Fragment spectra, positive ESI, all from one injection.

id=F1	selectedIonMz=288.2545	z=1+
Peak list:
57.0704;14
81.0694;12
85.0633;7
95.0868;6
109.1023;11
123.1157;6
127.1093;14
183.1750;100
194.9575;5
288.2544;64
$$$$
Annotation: Ion formula probably C16H34NO3+. This scan alone may not settle the call. Retention 11.5 min.
Peak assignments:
57.0704 C4H9+
81.0694 C6H9+
183.1750 C12H23O+ (loss of C4H11NO2)
288.2544 C16H34NO3+ (precursor)

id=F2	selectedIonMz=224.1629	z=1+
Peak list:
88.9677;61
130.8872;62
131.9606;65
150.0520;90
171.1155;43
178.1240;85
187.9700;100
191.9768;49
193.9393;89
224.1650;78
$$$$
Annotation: Composition C11H23NNaO2+; not identified further. This ion alone may not settle the call. Some main peaks are unassigned, so the spectrum may be mixed. Retention 11.6 min.

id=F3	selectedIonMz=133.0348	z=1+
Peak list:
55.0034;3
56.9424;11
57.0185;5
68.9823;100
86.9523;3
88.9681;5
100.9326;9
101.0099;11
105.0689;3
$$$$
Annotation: Likely magnesium adduct ion: MgC3H9O4+. Retention 11.6 min.

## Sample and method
Species: Mus musculus
MS platform: 6545 Q-TOF LC/MS
Study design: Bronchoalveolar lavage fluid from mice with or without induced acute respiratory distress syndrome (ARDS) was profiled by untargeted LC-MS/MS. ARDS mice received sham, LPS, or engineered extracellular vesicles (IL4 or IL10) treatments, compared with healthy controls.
Preparation in this study: BALF extracted with chloroform-methanol-water (1:3:1); Agilent 6545 Q-TOF, Poroshell 120 SB-C18 reversed-phase column, positive ESI mode, MS1 threshold 1E4, MS2 1E3.
Treatment: ARDS, sham treatment
Extract: chloroform-methanol-water (1:3:1)
Health: ARDS
Material: bronchoalveolar lavage fluid
Latitude and longitude as deposited: 40.00 N, 83.02 W
Title: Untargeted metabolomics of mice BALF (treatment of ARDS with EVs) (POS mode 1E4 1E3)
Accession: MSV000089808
